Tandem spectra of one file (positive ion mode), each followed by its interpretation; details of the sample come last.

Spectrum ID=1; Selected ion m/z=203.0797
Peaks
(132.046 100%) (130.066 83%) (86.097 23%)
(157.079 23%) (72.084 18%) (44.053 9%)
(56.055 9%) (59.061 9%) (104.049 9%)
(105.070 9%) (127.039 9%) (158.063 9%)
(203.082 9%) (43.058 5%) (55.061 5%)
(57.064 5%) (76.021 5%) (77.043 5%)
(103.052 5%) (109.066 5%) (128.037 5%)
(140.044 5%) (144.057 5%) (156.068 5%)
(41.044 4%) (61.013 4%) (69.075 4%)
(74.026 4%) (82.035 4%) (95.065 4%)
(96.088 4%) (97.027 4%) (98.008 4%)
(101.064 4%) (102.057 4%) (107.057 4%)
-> By mass alone: 59.061 C2H7N2+. Candidate ion formulas, none certain: C11H11N2O2+ (50% of fragment height). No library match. Observed at 1.0 min.

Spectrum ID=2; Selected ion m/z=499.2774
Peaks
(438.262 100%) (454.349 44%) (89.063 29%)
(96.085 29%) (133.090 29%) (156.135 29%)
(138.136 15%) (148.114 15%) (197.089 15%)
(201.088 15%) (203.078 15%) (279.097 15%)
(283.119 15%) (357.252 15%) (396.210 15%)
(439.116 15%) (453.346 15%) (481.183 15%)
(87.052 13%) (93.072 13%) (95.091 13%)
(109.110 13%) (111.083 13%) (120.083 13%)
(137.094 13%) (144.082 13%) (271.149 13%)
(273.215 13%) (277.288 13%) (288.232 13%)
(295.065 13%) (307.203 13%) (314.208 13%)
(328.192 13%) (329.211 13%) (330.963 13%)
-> By mass alone: 148.114 C10H14N+, 144.082 C10H10N+, 111.083 C7H11O+, 93.072 C7H9+. No confident formula. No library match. Observed at 0.9 min.

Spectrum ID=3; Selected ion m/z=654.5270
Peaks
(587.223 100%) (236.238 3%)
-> Best ion formula, uncertain: C38H72NO7+. Another ion of the same compound would help confirm this. Much of the strong signal is not assigned to this ion. Observed at 0.9 min.

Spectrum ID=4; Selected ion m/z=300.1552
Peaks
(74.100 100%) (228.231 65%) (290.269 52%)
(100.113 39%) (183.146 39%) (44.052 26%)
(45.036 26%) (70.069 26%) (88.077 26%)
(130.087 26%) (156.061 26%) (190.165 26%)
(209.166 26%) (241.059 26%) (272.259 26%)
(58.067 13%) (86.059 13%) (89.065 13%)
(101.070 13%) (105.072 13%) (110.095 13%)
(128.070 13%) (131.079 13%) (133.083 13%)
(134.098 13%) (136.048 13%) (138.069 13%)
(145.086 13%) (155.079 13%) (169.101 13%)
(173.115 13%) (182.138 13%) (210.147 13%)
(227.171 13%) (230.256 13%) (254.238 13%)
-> Composition C13H22N3O5+; not identified further. Another ion of the same compound would help confirm this. Much of the strong signal is not assigned to this ion. Observed at 0.9 min.

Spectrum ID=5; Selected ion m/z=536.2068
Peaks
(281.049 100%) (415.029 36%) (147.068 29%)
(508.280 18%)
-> Reads as siloxane background ion. Observed at 0.9 min.

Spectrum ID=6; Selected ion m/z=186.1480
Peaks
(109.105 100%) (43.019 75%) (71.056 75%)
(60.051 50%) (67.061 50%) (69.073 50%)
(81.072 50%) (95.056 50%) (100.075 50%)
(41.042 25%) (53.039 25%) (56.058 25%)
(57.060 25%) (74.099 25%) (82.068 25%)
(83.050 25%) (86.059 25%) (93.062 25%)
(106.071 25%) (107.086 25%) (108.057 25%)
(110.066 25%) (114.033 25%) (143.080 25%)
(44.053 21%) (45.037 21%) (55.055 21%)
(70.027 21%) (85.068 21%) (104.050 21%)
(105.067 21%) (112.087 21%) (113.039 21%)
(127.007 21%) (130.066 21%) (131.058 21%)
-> Best ion formula, uncertain: C10H20NO2+. Much of the strong signal is not assigned to this ion. Observed at 0.9 min.

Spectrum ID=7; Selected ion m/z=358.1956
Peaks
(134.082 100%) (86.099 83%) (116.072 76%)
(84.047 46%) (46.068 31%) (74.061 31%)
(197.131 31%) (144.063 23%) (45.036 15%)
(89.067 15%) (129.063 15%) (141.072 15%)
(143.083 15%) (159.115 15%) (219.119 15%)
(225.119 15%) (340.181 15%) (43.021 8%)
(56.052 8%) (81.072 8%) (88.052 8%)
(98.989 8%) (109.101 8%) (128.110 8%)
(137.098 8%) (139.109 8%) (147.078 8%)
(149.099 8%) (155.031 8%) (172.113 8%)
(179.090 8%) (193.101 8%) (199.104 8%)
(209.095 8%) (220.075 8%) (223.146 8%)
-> Best ion formula, uncertain: C16H28N3O6+. The call may need more than this one scan. Observed at 1.0 min.
Peak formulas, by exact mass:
m/z 223.146 C12H19N2O2+
m/z 209.095 C10H13N2O3+
m/z 197.131 C10H17N2O2+
m/z 172.113 C12H14N+
m/z 159.115 C7H15N2O2+
m/z 155.031 C2H7N2O6+
m/z 147.078 C5H11N2O3+
m/z 143.083 C6H11N2O2+
m/z 141.072 C11H9+
m/z 137.098 C9H13O+
m/z 134.082 C5H12NO3+
m/z 116.072 C5H10NO2+
m/z 109.101 C8H13+
m/z 86.099 C5H12N+
m/z 81.072 C6H9+
m/z 74.061 C3H8NO+
Ranked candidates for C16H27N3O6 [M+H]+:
Ile-Pro-Glu, CCC(C)C(N)C(=O)N1CCCC1C(=O)NC(CCC(=O)O)C(=O)O (17%)
Leu-Pro-Glu, CC(C)CC(N)C(=O)N1CCCC1C(=O)NC(CCC(=O)O)C(=O)O (12%)
something else (71%)

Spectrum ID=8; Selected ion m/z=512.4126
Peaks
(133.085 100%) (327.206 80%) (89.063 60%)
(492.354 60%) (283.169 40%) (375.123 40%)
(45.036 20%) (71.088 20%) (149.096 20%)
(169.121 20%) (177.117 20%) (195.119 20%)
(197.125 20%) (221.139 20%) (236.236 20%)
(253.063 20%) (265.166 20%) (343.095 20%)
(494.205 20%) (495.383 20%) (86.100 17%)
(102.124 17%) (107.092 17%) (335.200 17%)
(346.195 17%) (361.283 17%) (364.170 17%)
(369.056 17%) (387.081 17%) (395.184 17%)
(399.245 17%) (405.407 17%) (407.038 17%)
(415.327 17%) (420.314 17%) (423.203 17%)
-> Best ion formula, uncertain: C26H58NO8+. Much of the strong signal is not assigned to this ion. Observed at 1.0 min.

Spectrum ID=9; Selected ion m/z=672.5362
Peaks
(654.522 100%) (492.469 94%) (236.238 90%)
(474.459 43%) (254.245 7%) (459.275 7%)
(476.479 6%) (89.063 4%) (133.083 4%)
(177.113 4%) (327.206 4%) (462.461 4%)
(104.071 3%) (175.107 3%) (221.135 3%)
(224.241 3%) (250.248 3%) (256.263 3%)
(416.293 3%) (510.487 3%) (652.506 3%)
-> Best ion formula, uncertain: C38H74NO8+. Class: Sphingolipids. Observed at 1.0 min.
Peak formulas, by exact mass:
m/z 474.459 C28H60NO4+
m/z 327.206 C14H31O8+
m/z 236.238 C16H30N+

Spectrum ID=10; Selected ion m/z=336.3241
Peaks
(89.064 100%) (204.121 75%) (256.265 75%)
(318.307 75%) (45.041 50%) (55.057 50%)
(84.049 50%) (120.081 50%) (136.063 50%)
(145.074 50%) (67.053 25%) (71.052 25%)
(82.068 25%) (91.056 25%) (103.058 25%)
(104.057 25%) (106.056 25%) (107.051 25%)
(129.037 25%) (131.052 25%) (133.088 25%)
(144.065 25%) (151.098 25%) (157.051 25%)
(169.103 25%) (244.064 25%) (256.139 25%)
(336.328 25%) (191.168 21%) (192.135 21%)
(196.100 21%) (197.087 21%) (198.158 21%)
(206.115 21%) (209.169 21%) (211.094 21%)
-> Best ion formula, uncertain: C22H42NO+. Another ion of the same compound would help confirm this. Much of the strong signal is not assigned to this ion. Observed at 1.0 min.

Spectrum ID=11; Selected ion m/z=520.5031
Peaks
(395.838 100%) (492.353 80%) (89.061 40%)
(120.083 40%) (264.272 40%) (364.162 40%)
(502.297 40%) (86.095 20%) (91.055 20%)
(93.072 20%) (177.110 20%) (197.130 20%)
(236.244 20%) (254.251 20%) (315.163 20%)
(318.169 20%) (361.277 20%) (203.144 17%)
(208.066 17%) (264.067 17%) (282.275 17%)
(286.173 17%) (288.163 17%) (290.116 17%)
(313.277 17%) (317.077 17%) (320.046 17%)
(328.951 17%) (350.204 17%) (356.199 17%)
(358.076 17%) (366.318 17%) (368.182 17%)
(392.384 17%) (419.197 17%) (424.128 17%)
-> By mass alone: 93.072 C7H9+, 89.061 C4H9O2+. Possible markers: 89.061 (polyethylene glycol unit). No confident formula. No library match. The spectrum may be mixed. Observed at 0.9 min.

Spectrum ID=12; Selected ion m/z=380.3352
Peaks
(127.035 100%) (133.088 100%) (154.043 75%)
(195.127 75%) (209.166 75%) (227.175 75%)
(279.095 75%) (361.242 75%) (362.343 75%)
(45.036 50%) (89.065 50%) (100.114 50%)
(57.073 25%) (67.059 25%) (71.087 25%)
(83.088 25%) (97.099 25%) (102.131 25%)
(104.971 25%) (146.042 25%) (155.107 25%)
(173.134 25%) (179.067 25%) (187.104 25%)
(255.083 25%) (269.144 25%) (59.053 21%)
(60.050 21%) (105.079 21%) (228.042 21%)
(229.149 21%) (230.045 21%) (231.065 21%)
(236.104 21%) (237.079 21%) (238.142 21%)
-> Composition C20H46NO5+; not identified further. Another ion of the same compound would help confirm this. Much of the strong signal is not assigned to this ion. Observed at 0.9 min.

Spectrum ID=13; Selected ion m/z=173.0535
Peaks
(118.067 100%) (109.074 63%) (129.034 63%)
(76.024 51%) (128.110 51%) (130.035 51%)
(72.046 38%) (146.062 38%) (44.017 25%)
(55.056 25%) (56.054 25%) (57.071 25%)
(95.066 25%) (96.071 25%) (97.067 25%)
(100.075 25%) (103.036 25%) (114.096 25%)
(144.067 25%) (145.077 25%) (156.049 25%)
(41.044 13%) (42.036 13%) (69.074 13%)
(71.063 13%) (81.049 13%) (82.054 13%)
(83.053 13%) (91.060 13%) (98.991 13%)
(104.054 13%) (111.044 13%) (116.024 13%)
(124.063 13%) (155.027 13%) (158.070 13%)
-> By mass alone: 97.067 C6H9O+, 72.046 C3H6NO+. No confident formula. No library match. Observed at 0.9 min.

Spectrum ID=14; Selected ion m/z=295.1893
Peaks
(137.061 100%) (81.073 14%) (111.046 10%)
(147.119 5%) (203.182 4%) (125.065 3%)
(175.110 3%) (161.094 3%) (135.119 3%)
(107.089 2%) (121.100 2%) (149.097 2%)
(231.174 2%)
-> Best ion formula, uncertain: C17H27O4+. The call may need more than this one scan. Observed at 0.9 min.
Peak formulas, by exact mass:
m/z 147.119 C11H15+
m/z 137.061 C8H9O2+
m/z 111.046 C6H7O2+

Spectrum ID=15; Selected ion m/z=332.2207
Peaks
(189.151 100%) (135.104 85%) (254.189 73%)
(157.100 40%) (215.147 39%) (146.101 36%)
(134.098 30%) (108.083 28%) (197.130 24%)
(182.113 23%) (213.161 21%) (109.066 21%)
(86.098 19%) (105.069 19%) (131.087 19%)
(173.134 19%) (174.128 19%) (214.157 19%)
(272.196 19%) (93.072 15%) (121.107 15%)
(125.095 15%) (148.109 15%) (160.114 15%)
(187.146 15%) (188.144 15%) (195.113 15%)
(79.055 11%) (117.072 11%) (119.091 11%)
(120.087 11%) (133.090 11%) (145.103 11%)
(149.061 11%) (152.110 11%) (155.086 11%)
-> Best ion formula, uncertain: C20H30NO3+. Observed at 0.9 min.
Peak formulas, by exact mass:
m/z 189.151 C10H21O3+
m/z 188.144 C13H18N+
m/z 174.128 C12H16N+
m/z 173.134 C13H17+
m/z 160.114 C11H14N+
m/z 155.086 C12H11+
m/z 149.061 C9H9O2+
m/z 145.103 C11H13+
m/z 134.098 C9H12N+
m/z 131.087 C10H11+
m/z 117.072 C9H9+
m/z 109.066 C7H9O+
m/z 108.083 C7H10N+
m/z 93.072 C7H9+
m/z 86.098 C5H12N+
m/z 79.055 C6H7+

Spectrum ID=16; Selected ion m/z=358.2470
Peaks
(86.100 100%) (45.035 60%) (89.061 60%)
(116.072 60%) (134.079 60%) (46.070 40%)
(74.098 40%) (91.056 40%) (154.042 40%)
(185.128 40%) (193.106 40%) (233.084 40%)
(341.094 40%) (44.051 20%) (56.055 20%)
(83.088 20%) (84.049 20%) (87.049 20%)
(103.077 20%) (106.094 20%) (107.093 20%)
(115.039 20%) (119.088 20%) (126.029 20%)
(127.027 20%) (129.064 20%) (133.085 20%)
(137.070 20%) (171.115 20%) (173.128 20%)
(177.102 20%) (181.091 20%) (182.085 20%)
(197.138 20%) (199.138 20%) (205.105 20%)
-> By mass alone: 116.072 C5H10NO2+, 103.077 C5H11O2+, 89.061 C4H9O2+, 74.098 C4H12N+, 45.035 C2H5O+, 44.051 C2H6N+. Possible markers: 89.061 (polyethylene glycol unit). No confident formula. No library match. Observed at 0.9 min.

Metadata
Organism or sample type: Haliotis discus hannai
MS platform: ABI Sciex 5600 TripleTOF
Sample metadata: treatment: 31 °C acute heat for 3 hours; acclimation: 30 °C for 62 days; method: positive ion mode, HILIC; material: hepatopancreas; chromatography: HILIC; Acquity UPLC BEH Amide (100 x 2.1mm, 1.7µm); heat exposure: group H exposure to 31°C for 3hours
Title: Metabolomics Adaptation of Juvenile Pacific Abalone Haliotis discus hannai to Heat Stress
